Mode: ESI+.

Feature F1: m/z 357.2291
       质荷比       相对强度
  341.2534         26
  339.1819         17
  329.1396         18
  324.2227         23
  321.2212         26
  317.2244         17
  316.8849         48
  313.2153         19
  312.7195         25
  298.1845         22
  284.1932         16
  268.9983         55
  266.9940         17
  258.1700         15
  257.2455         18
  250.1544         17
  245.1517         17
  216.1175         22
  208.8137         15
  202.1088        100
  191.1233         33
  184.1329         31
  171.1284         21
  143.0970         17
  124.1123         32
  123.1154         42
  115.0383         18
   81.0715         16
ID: Fragments with one fitting formula: 124.1123 C8H14N+. Formula: undetermined. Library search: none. Observed at 15.5 min.

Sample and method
Instrument: TripleTOF 5600
Material: culture medium
Method: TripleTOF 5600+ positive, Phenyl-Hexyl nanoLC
Run type: medium control
Treatment: 5.13 M NaCl
Dataset: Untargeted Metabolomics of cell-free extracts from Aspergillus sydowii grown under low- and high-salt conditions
